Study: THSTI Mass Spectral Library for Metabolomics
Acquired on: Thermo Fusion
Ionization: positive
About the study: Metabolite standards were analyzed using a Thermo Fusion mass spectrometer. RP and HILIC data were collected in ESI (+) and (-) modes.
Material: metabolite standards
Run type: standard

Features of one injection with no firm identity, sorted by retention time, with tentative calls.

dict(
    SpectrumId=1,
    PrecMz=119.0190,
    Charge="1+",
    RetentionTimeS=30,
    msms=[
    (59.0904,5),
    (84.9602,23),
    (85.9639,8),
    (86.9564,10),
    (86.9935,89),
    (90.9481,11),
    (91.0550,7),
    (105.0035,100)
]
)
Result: Likely magnesium adduct ion: MgC2H7O4+. Confidence 0.97.

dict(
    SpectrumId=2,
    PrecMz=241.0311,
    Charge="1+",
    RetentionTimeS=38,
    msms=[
    (120.0124,100,"C3H6NO2S+ (loss of C3H7NO2S)"),
    (122.0273,28,"C3H8NO2S+ (loss of C3H5NO2S)"),
    (137.1695,3),
    (151.9847,14),
    (208.1477,3),
    (212.2648,3)
]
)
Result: [M+H]+ of C6H12N2O4S2; best candidate, uncertain: Cystine, NC(CSSCC(N)C(=O)O)C(=O)O. The call may need more than this one scan. Confidence 0.53.
Ranked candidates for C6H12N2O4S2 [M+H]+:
Cystine, NC(CSSCC(N)C(=O)O)C(=O)O: 0.53
other: 0.47

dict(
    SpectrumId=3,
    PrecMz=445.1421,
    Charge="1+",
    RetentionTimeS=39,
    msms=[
    (88.0223,19,"C3H6NS+"),
    (134.0272,100,"C4H8NO2S+"),
    (223.0751,21,"C7H15N2O4S+"),
    (237.0387,3),
    (240.0455,4),
    (299.0565,3),
    (317.7067,3),
    (319.1653,3),
    (366.9540,3)
]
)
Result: Likely Cystathionine, NC(CCSCC(N)C(=O)O)C(=O)O (C7H14N2O4S, [2M+H]+). Class: Carboxylic acids and derivatives. Another ion of the same compound would help confirm this. Confidence 0.77.

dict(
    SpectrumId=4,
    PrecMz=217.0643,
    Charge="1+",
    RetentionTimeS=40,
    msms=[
    (62.0246,9,"CH4NO2+ (loss of C7H9NOS)"),
    (63.9166,11),
    (63.9193,9),
    (84.0451,68,"C4H6NO+ (loss of C4H7NO2S)"),
    (88.0218,100,"C3H6NS+ (loss of C5H7NO3)"),
    (98.1043,10),
    (130.0508,65,"C5H8NO3+ (loss of C3H5NS)")
]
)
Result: C8H13N2O3S+; most likely C8H12N2O3S as [M+H]+. No structure assigned. Confidence 0.85.
Ranked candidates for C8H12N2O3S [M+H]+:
N-Acetyl-S-(2-cyanoethyl)-cysteine, CC(=O)NC(CSCCC#N)C(=O)O: 0.20
other: 0.80

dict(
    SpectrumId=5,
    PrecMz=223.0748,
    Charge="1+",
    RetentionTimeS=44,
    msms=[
    (88.0223,100,"C3H6NS+ (loss of C4H9NO4)"),
    (134.0272,32,"C4H8NO2S+ (loss of C3H7NO2)")
]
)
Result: Likely Cystathionine, NC(CCSCC(N)C(=O)O)C(=O)O (C7H14N2O4S, [M+H]+). Confidence 0.89.
Ranked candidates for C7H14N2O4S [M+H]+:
Cystathionine, NC(CCSCC(N)C(=O)O)C(=O)O: 0.89
other: 0.11

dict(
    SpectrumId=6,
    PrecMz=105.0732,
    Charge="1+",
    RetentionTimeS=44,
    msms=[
    (62.0753,5),
    (63.9546,6),
    (70.0699,6),
    (79.0548,7),
    (86.9934,23),
    (89.0605,6),
    (91.0582,100,"C4H11S+ (loss of CH2)"),
    (95.0500,41),
    (103.0549,8),
    (105.0706,13)
]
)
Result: C5H13S+; most likely C5H12S as [M+H]+. No structure assigned. Confidence 0.72.
Ranked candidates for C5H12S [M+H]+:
1-Pentanethiol, CCCCCS: 0.17
Butyl methyl sulfide, CCCCSC: 0.03
other: 0.80

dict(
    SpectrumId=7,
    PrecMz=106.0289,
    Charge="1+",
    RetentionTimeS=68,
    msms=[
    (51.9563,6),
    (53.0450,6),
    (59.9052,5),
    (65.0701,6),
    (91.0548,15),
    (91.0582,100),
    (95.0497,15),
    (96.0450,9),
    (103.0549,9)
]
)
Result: Unknown.

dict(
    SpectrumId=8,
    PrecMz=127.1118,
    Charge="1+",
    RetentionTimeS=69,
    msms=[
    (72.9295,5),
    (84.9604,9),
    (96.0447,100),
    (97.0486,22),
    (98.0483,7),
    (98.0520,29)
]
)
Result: C8H15O+; most likely C8H14O as [M+H]+. No structure assigned. Some main peaks are unassigned, so the spectrum may be mixed.

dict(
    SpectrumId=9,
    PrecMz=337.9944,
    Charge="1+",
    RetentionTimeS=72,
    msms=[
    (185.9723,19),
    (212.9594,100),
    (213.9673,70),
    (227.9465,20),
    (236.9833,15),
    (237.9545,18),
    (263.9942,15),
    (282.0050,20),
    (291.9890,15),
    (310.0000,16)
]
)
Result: Likely inorganic or metal-containing ion. Confidence 0.80.

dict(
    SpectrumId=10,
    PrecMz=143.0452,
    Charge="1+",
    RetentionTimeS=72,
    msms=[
    (56.9140,4),
    (82.0290,80,"C4H4NO+ (loss of CH3NO2)"),
    (84.9605,19),
    (90.9483,4),
    (100.0395,100,"C4H6NO2+ (loss of HNCO)"),
    (113.9644,14),
    (124.1451,3),
    (125.0348,25,"C5H5N2O2+ (loss of H2O)")
]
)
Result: [M+H]+ of C5H6N2O3; best candidate, uncertain: 5-hydroxymethyluracil, OCc1cnc(O)nc1O. Confidence 0.53.
Ranked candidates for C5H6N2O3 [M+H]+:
5-hydroxymethyluracil, OCc1cnc(O)nc1O: 0.53
other: 0.47

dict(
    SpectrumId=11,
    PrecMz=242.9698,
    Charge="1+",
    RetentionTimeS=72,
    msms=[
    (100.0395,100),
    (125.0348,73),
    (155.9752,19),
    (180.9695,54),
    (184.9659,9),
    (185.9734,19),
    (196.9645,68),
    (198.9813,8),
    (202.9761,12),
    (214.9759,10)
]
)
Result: Best ion formula, uncertain: C6H6ClN2NaO3P+.

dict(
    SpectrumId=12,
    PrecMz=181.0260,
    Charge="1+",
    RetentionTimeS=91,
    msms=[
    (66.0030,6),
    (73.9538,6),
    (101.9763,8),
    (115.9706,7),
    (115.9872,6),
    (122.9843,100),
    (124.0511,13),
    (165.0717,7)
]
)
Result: Likely inorganic or metal-containing ion. Confidence 0.65.

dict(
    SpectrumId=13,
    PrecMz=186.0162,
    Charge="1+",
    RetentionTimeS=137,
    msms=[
    (50.6502,5),
    (51.5430,5),
    (79.1611,5),
    (88.0395,100,"C3H6NO2+ (loss of H3PO4)"),
    (90.5784,5),
    (116.9727,19),
    (154.2902,5),
    (173.5221,59)
]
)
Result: C3H9NO6P+; most likely C3H8NO6P as [M+H]+. No structure assigned. Confidence 0.88.
Ranked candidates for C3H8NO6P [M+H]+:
O-phosphoserine, NC(COP(=O)(O)O)C(=O)O: 0.11
other: 0.89

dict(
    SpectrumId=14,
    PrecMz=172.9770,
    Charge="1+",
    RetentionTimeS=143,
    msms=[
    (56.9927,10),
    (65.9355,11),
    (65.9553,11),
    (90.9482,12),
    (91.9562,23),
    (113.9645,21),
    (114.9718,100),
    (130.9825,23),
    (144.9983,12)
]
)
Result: Likely inorganic or metal-containing ion. Confidence 0.80.

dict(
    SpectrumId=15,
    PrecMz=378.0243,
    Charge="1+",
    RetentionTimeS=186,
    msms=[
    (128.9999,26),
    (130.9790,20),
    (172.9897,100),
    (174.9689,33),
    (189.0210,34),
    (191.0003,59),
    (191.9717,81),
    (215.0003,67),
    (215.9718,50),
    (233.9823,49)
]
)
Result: Likely iron adduct ion: FeC12H18O10+. Confidence 0.90.

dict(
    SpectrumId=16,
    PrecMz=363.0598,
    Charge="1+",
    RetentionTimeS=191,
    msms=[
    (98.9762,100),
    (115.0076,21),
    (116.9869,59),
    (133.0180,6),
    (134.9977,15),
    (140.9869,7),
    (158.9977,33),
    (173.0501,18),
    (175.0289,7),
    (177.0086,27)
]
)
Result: Likely calcium adduct ion: CaC12H19O10+. Confidence 0.77.

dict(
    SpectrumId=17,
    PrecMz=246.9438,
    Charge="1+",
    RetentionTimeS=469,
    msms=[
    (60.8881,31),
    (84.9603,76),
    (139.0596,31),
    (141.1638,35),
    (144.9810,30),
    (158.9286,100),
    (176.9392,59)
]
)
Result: Likely inorganic or metal-containing ion. Confidence 0.80.

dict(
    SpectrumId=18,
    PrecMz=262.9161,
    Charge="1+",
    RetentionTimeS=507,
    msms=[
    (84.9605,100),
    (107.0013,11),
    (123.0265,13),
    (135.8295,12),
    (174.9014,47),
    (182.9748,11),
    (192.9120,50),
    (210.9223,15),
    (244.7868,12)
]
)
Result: Likely inorganic or metal-containing ion. Confidence 0.80.

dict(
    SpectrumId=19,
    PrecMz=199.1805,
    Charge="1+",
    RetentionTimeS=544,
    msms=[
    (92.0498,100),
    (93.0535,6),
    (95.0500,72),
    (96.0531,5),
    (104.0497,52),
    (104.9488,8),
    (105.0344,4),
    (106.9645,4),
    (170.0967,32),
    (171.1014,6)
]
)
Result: Not annotated.

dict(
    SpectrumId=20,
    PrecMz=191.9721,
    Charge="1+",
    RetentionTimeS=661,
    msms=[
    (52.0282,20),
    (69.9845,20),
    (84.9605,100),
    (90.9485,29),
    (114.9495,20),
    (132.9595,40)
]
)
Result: Likely inorganic or metal-containing ion. Confidence 0.80.
